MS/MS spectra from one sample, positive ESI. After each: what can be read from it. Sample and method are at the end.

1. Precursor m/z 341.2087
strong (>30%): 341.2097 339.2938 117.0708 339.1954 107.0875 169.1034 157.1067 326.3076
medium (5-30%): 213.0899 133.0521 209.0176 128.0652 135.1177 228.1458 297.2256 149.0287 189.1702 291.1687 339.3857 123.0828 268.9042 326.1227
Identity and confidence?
Composition C20H30NaO3+; not identified further. Another ion of the same compound would help confirm this. Some main peaks are unassigned, so the spectrum may be mixed. RT = 358 s

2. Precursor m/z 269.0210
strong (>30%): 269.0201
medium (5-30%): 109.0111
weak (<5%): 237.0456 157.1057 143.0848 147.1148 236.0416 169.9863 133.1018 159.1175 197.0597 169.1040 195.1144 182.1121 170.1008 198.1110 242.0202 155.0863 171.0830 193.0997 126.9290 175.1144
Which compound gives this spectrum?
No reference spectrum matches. Formula: undetermined. RT = 359 s

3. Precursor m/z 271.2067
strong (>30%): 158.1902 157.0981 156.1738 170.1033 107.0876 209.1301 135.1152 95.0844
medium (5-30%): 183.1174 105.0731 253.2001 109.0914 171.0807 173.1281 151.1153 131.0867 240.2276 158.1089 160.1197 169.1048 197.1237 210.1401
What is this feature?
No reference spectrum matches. Formula: undetermined. RT = 349 s

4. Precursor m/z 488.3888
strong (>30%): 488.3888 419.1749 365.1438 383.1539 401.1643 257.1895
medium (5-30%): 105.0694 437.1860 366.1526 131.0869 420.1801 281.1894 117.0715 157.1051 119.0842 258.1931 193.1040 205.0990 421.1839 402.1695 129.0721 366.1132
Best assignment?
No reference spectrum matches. Formula: undetermined. Low-mass fragments fit 105.0694 C8H9+. RT = 365 s

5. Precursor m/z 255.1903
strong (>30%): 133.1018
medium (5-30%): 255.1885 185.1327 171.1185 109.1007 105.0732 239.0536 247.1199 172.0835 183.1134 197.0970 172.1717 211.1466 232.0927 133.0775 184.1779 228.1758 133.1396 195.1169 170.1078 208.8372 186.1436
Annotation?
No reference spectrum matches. Formula: undetermined. Low-mass fragments fit 109.1007 C8H13+. RT = 341 s

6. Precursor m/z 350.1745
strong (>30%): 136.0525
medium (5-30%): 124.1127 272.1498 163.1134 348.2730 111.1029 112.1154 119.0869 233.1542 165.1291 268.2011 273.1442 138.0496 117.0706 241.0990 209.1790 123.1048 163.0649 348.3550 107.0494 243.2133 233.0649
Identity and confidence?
Tentative composition C22H24NO3+. RT = 366 s

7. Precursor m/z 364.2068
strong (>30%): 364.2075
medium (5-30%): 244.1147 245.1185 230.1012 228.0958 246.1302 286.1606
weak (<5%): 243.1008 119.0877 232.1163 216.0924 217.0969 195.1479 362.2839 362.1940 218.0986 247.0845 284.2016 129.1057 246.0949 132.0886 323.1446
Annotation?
Tentative composition C27H26N+. A better scan would help confirm this. RT = 349 s

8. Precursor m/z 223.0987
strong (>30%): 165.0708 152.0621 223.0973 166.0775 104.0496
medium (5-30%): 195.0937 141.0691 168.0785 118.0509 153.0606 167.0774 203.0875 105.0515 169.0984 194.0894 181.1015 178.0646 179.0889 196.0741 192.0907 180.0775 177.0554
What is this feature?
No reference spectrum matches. Ranked ion formulas (unconfirmed): C13H11N4+ 0.11. Low-mass fragments fit 104.0496 C7H6N+. RT = 363 s

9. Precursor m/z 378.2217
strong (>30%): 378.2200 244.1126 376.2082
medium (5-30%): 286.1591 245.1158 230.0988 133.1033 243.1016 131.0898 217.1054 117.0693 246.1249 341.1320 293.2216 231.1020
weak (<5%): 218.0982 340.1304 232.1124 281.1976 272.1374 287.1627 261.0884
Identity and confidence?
Fragments: 286.1591 C21H20N+, 244.1126 C18H14N+, 232.1124 C17H14N+, 117.0693 C9H9+. Tentative composition C28H28N+. RT = 356 s

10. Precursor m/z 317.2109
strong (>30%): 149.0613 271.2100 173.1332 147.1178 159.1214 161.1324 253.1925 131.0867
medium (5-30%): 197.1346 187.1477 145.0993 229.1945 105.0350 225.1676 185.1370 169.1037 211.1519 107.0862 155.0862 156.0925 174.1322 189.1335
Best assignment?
Assigned ions: 253.1925 C19H25+, 173.1332 C13H17+, 161.1324 C12H17+, 147.1178 C11H15+. C20H29O3+; most likely C20H28O3 as [M+H]+. No structure assigned. RT = 339 s

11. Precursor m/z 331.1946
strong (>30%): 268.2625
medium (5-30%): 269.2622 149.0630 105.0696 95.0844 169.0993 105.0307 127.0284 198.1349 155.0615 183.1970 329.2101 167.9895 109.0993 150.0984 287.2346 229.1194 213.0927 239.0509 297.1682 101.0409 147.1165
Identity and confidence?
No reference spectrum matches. Formula: undetermined. Low-mass fragments fit 147.1165 C11H15+, 105.0696 C8H9+. RT = 343 s

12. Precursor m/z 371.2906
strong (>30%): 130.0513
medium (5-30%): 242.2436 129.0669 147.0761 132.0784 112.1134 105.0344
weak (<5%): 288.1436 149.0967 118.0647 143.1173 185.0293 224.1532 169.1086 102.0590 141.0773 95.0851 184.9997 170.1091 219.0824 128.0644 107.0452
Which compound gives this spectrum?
Peaks explained: 149.0967 C10H13O+, 147.0761 C5H11N2O3+, 143.1173 C7H15N2O+, 129.0669 C5H9N2O2+, 118.0647 C8H8N+, 105.0344 C7H5O+. Tentative composition C20H39N2O4+. RT = 360 s

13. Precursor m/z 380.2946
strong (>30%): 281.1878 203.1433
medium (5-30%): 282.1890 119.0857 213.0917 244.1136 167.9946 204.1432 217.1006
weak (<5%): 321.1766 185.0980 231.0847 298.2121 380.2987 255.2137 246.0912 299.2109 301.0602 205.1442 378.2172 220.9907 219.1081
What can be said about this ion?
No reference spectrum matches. Ranked ion formulas (unconfirmed): C26H38NO+ 0.58. If right, neutral C26H37NO, [M+H]+. Under C26H38NO+: main product ions: 281.1878 C20H25O+, 203.1433 C14H19O+, 119.0857 C9H11+. RT = 343 s

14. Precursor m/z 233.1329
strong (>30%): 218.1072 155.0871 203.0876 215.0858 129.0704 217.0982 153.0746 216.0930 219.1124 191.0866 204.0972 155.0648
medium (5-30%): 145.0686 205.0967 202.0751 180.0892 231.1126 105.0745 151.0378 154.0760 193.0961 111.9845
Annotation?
Tentative composition C18H17+. This spectrum alone may not be enough to confirm it. Some main peaks are unassigned, so the spectrum may be mixed. RT = 355 s

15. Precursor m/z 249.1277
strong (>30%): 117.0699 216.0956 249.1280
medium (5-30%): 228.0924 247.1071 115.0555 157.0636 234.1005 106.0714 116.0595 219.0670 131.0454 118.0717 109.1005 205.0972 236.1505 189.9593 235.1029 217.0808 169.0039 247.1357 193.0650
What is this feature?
Tentative composition C18H17O+. RT = 359 s

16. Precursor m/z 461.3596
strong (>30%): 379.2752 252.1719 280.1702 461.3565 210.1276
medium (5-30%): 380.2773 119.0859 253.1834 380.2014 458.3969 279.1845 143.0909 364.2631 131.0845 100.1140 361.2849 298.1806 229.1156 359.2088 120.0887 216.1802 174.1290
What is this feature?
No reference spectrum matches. Formula: undetermined. Low-mass fragments fit 119.0859 C9H11+. RT = 358 s

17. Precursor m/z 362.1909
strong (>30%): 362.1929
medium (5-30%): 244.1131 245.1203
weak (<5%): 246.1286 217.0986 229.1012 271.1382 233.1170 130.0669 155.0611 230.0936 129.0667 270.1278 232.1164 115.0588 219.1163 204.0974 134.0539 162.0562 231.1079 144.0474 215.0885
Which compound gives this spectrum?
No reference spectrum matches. Formula: undetermined. RT = 362 s

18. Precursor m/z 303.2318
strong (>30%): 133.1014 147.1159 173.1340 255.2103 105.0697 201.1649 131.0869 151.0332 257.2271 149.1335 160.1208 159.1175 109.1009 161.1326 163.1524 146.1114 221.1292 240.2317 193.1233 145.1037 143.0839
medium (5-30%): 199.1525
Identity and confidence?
Composition C20H31O2+; not identified further. RT = 353 s

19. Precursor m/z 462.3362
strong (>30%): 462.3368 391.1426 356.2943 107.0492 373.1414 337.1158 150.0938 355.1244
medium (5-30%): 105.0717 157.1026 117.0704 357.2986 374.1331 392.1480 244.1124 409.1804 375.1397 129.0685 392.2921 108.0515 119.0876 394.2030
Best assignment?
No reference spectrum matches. Formula: undetermined. Low-mass fragments fit 117.0704 C9H9+. RT = 334 s

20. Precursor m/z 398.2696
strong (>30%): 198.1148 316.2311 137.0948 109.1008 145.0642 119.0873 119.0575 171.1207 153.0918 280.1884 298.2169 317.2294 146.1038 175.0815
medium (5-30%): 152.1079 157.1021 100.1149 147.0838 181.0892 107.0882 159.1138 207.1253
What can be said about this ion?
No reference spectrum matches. Formula: undetermined. Low-mass fragments fit 152.1079 C9H14NO+, 109.1008 C8H13+. RT = 365 s

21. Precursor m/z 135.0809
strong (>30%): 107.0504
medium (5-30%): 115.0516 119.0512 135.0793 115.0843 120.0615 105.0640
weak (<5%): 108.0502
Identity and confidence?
Composition C9H11O+; not identified further. A better scan would help confirm this. RT = 349 s

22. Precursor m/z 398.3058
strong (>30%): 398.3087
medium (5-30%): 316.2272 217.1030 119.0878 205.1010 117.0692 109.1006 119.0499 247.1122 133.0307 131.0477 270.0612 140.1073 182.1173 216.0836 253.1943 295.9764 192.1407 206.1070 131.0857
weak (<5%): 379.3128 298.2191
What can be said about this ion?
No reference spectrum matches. Formula: undetermined. Low-mass fragments fit 131.0857 C10H11+. RT = 367 s

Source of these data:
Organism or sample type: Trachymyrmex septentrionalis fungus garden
Acquired on: maXis
This injection: method: C18 UHPLC, maXis Q-TOF ESI; material: fungus garden; extract: DCM:MeOH 2:1
Title: 20180213 NSF FGA metadata MassIVE
Repository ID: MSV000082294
